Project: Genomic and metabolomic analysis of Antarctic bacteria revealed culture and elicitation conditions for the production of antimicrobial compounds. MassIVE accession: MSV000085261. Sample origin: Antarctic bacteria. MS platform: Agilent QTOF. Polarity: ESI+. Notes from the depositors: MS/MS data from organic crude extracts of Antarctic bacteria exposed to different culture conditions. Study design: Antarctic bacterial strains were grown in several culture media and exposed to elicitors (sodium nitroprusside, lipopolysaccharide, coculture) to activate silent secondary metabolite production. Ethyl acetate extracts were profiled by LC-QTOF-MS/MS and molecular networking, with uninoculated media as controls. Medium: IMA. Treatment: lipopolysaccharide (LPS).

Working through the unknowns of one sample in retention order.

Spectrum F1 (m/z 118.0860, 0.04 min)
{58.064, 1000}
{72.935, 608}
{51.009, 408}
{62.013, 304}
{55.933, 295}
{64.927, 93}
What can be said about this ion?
Ion formula C5H12NO2+; adduct and structure open. Some main peaks are unassigned, so the spectrum may be mixed.

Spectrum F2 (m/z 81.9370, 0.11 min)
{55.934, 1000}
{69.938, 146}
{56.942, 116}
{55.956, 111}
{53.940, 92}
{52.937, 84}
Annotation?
Likely inorganic or metal-containing ion. Estimated probability 0.80.

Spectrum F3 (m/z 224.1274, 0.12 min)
{77.038, 1000} (C6H5+)
{51.022, 938} (C4H3+)
{91.055, 437} (C7H7+)
{65.039, 235} (C5H5+)
{92.057, 185}
{51.938, 133}
{98.914, 126}
{91.037, 119}
{79.045, 87}
{53.040, 69} (C4H5+)
{52.027, 57}
{89.038, 45} (C7H5+)
Identity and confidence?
Ion formula C12H18NO3+; adduct and structure open. A better scan would help confirm this. Estimated probability 0.98.

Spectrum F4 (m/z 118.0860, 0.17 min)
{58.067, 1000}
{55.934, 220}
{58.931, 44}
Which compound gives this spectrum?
Ion formula C5H12NO2+; adduct and structure open. A better scan would help confirm this. Some main peaks are unassigned, so the spectrum may be mixed.

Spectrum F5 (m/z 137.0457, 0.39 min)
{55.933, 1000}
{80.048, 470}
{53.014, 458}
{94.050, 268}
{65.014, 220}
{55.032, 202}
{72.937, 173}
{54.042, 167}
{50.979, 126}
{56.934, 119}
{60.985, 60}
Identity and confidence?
Ion formula C5H5N4O+; adduct and structure open. A better scan would help confirm this. Some main peaks are unassigned, so the spectrum may be mixed.

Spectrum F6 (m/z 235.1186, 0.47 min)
{56.049, 1000} (C3H6N+)
{81.044, 608} (C4H5N2+)
{83.060, 425} (C4H7N2+)
{70.065, 376} (C4H8N+)
{82.051, 342}
{93.044, 324} (C5H5N2+)
{54.034, 286} (C3H4N+)
{55.042, 140}
{66.034, 125} (C4H4N+)
{55.056, 111}
{97.931, 109}
{67.035, 109}
{71.067, 103}
{110.070, 93} (C5H8N3+)
{68.050, 68} (C4H6N+)
{95.063, 67}
{65.014, 65} (C3HN2+)
{55.933, 64}
{70.941, 59}
{79.036, 51}
{69.045, 50} (C3H5N2+)
{57.021, 50}
{84.065, 45}
{132.059, 29}
{94.042, 24}
{109.055, 24}
{92.050, 23}
Best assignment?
[M+H]+ of C11H14N4O2; a weak lead is Cyclo(his-pro), O=C1C(Cc2cnc[nH]2)N=C(O)C2CCCN12 or something close to it. Estimated probability 0.68.
Chance of each structure for C11H14N4O2 [M+H]+: Cyclo(his-pro), O=C1C(Cc2cnc[nH]2)N=C(O)C2CCCN12 (35%); not listed (65%)

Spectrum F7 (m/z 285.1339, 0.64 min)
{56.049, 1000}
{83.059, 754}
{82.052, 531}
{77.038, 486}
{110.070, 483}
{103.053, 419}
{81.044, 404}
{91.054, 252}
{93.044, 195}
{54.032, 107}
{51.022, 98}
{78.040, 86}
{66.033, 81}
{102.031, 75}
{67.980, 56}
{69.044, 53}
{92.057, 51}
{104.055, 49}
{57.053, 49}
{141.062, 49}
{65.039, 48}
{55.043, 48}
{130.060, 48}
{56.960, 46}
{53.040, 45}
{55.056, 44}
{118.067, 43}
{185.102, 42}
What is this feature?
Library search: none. Candidate ion formulas, none certain: C15H17N4O2+ (score 0.66, explains 87%). The first would be C15H16N4O2 as [M+H]+. Assuming C15H17N4O2+: fragments: 185.102 C7H13N4O2+, 130.060 C4H8N3O2+, 110.070 C5H8N3+, 103.053 C8H7+, 93.044 C5H5N2+, 91.054 C7H7+, 83.059 C4H7N2+, 81.044 C4H5N2+, 77.038 C6H5+, 69.044 C3H5N2+, 66.033 C4H4N+, 65.039 C5H5+, 56.049 C3H6N+, 55.056 C4H7+, 54.032 C3H4N+, 53.040 C4H5+, 51.022 C4H3+.

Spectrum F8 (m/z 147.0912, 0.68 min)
{51.022, 1000} (C4H3+ (loss of C5H8N2))
{77.038, 331} (C6H5+ (loss of C3H6N2))
{78.035, 226} (C5H4N+ (loss of C4H7N))
{104.048, 202} (C7H6N+ (loss of C2H5N))
{63.022, 189} (C5H3+ (loss of C4H8N2))
{52.017, 184} (C3H2N+ (loss of C6H9N))
{78.045, 171}
{77.023, 156}
{52.027, 142}
{55.932, 111}
{53.037, 106} (C4H5+ (loss of C5H6N2))
{64.025, 75}
{50.014, 70}
{66.032, 61}
{116.041, 41}
{72.998, 39}
{92.052, 29}
{75.021, 24}
Annotation?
[M+H]+ of C9H10N2; best candidate, uncertain: Dimethylbenzimidazole, Cc1cc2nc[nH]c2cc1C. Estimated probability 0.51.
Chance of each structure for C9H10N2 [M+H]+: Dimethylbenzimidazole, Cc1cc2nc[nH]c2cc1C (51%); 1,3-Dimethylpyrrolo[1,2-a]pyrazine, Cc1cn2cccc2c(C)n1 (6%); 3,4-Dimethylpyrrolo[1,2-a]pyrazine, Cc1ncc2cccn2c1C (5%); not listed (38%)

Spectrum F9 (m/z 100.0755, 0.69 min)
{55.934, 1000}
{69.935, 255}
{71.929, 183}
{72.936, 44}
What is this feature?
Best ion formula, uncertain: C5H10NO+. Some main peaks are unassigned, so the spectrum may be mixed.

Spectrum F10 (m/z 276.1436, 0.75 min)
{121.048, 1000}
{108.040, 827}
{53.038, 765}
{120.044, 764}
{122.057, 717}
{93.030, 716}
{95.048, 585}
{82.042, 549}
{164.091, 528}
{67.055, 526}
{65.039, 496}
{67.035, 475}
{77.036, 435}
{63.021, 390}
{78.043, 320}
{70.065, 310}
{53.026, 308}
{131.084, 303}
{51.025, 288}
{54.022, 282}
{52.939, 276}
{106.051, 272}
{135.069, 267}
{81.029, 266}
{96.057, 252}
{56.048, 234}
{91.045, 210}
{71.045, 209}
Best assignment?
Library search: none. No confident formula. Low-mass fragments fit 70.065 C4H8N+, 67.055 C5H7+, 65.039 C5H5+, 56.048 C3H6N+. Often a marker: 70.065 (proline immonium); isomers are possible.

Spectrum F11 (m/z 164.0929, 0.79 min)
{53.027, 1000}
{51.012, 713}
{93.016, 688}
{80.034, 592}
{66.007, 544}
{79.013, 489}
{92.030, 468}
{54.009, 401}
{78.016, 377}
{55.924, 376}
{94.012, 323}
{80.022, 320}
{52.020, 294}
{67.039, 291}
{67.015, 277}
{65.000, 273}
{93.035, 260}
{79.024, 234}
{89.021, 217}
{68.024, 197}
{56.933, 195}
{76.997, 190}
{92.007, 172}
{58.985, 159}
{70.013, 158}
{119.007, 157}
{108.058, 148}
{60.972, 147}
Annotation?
Ion formula C7H10N5+; adduct and structure open. A better scan would help confirm this. Some main peaks are unassigned, so the spectrum may be mixed.

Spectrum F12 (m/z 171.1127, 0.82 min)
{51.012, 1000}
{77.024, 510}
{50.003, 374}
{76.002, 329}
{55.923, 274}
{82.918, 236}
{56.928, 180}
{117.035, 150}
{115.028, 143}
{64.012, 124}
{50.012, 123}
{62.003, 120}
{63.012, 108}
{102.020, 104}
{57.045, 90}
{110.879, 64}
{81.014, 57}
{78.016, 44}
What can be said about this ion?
Best ion formula, uncertain: C8H15N2O2+. A better scan would help confirm this. Some main peaks are unassigned, so the spectrum may be mixed.

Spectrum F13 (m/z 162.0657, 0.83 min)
{52.018, 1000} (C3H2N+)
{64.018, 682} (C4H2N+ (loss of C4H6N2O))
{93.045, 432} (C5H5N2+ (loss of C3H3NO))
{121.051, 259}
{65.041, 248}
{67.032, 195}
{120.058, 182}
{78.037, 153}
{81.053, 140}
{69.040, 138}
{69.947, 122}
{76.034, 95}
{55.934, 84}
{63.023, 65} (C5H3+ (loss of C3H5N3O))
{118.039, 64} (C6H4N3+ (loss of C2H4O))
{66.032, 50} (C4H4N+ (loss of C4H4N2O))
What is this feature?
Ion C8H8N3O+, likely [M+H]+ of C8H7N3O; structure open. Estimated probability 0.79.
Chance of each structure for C8H7N3O [M+H]+: 4-Acetylimidazo[4,5-c]pyridine, CC(=O)c1nccc2nc[nH]c12 (7%); 1-imidazo[1,2-c]pyrimidin-3-ylethanone, CC(=O)c1cnc2ccncn12 (4%); not listed (89%)

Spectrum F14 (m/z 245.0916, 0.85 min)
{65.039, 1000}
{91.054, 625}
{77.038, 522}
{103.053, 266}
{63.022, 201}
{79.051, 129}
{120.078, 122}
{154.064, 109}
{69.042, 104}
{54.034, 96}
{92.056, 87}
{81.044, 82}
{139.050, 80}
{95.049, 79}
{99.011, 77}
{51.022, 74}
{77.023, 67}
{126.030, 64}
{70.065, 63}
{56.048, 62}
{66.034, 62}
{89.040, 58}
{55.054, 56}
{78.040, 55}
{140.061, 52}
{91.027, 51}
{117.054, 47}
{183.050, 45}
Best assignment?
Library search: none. Candidate ion formulas, none certain: C13H13N2O3+ (score 0.84, explains 92%). The first would be C13H12N2O3 as [M+H]+. Assuming C13H13N2O3+: main product ions: 154.064 C11H8N+, 139.050 C6H7N2O2+, 117.054 C5H9O3+, 103.053 C8H7+, 95.049 C6H7O+, 91.054 C7H7+, 81.044 C4H5N2+, 77.038 C6H5+, 77.023 C2H5O3+, 70.065 C4H8N+, 66.034 C4H4N+, 65.039 C5H5+, 63.022 C5H3+, 56.048 C3H6N+, 55.054 C4H7+, 54.034 C3H4N+, 51.022 C4H3+.

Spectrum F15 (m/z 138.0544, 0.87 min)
{74.014, 1000}
{55.933, 988}
{60.985, 917}
{51.024, 366} (C4H3+ (loss of C3H5NO2))
{75.024, 261}
{67.053, 236} (C5H7+ (loss of C2HNO2))
{63.024, 233} (C5H3+ (loss of C2H5NO2))
{50.014, 218}
{66.041, 217}
{65.039, 191} (C5H5+ (loss of C2H3NO2))
{69.987, 166}
{82.992, 154}
{62.013, 147}
{52.017, 106} (C3H2N+ (loss of C4H6O2))
{68.977, 66}
{54.035, 51} (C3H4N+ (loss of C4H4O2))
{53.040, 50} (C4H5+ (loss of C3H3NO2))
Which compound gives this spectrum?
Best ion formula, uncertain: C7H8NO2+. Estimated probability 0.53.

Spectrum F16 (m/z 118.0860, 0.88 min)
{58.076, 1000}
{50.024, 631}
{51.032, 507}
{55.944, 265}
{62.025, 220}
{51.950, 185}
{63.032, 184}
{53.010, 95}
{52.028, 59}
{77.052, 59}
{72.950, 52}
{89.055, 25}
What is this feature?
Ion formula C5H12NO2+; adduct and structure open. Some main peaks are unassigned, so the spectrum may be mixed.

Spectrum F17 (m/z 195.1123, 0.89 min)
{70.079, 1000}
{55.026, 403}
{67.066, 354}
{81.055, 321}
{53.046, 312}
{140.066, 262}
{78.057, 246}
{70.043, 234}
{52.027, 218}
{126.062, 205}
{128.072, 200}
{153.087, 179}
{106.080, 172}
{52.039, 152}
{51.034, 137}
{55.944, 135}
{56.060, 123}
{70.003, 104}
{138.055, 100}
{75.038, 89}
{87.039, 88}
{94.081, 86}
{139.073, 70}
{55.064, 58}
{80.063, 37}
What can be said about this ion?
Best ion formula, uncertain: C10H15N2O2+. A better scan would help confirm this. Some main peaks are unassigned, so the spectrum may be mixed.

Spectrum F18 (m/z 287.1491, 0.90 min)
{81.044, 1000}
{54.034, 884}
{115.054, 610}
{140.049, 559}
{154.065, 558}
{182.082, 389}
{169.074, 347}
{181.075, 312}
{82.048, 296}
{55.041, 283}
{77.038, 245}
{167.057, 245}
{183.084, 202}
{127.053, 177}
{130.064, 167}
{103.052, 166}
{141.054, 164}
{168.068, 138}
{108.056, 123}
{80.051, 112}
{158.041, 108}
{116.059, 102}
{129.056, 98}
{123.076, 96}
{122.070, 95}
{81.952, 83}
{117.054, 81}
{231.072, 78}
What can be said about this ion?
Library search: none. No confident formula. Low-mass fragments fit 117.054 C5H9O3+, 80.051 C5H6N+, 54.034 C3H4N+.

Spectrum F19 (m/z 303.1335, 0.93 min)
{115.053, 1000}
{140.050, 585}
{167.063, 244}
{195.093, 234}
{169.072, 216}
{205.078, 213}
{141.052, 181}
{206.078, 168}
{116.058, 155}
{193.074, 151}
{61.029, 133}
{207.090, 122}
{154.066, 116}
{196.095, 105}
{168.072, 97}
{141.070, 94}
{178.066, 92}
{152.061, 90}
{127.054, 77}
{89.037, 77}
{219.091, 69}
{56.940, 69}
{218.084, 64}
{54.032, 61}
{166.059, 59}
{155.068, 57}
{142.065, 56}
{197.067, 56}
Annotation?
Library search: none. No confident formula. Low-mass fragments fit 142.065 C10H8N+, 141.070 C11H9+, 61.029 C2H5O2+.
